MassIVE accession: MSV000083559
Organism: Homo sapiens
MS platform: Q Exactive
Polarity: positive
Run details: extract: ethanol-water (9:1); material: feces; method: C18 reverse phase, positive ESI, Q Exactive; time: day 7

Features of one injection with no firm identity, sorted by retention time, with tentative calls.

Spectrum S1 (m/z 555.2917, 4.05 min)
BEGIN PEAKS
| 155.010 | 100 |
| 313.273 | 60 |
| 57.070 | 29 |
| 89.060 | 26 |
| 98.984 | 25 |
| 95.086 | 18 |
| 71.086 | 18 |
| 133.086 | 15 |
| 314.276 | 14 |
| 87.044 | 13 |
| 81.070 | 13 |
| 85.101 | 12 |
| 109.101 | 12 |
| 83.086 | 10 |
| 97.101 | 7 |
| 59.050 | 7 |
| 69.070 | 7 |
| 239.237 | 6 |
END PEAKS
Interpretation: Likely the lipid LPI 16:0 (C25H49O12P, [M+H-H2O]+). (p = 0.80).
Assigned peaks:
- 57.070 = C4H9+
- 59.050 = C3H7O+
- 69.070 = C5H9+
- 71.086 = C5H11+
- 81.070 = C6H9+
- 83.086 = C6H11+
- 85.101 = C6H13+
- 87.044 = C4H7O2+
- 89.060 = C4H9O2+
- 95.086 = C7H11+
- 97.101 = C7H13+
- 98.984 = H4O4P+
- 109.101 = C8H13+
- 133.086 = C6H13O3+
- 155.010 = C3H8O5P+
- 239.237 = C16H31O+
- 313.273 = C19H37O3+

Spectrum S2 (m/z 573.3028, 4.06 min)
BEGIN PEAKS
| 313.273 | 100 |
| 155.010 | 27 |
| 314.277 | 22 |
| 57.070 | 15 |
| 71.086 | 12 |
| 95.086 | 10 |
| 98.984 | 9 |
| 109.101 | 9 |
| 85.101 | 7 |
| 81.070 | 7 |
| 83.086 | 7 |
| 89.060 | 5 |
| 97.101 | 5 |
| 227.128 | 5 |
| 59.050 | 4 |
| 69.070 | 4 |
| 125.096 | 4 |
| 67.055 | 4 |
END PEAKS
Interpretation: Likely the lipid LPI 16:0 (C25H49O12P, [M+H]+). (p = 0.77).
Assigned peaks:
- 57.070 = C4H9+
- 59.050 = C3H7O+
- 71.086 = C5H11+
- 81.070 = C6H9+
- 83.086 = C6H11+
- 85.101 = C6H13+
- 89.060 = C4H9O2+
- 95.086 = C7H11+
- 97.101 = C7H13+
- 98.984 = H4O4P+
- 109.101 = C8H13+
- 155.010 = C3H8O5P+
- 227.128 = C12H19O4+
- 313.273 = C19H37O3+

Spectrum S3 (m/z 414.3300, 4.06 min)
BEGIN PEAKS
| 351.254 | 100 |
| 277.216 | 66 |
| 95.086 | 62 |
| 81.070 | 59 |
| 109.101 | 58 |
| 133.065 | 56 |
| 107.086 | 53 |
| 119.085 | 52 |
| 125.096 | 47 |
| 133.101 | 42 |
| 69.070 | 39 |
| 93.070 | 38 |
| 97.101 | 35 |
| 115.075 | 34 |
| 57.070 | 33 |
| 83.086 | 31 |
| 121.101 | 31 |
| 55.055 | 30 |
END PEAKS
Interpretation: By mass alone: 133.101 C10H13+, 121.101 C9H13+, 119.085 C9H11+, 109.101 C8H13+, 107.086 C8H11+, 97.101 C7H13+, 95.086 C7H11+, 93.070 C7H9+, 83.086 C6H11+, 81.070 C6H9+, 69.070 C5H9+, 57.070 C4H9+, 55.055 C4H7+.
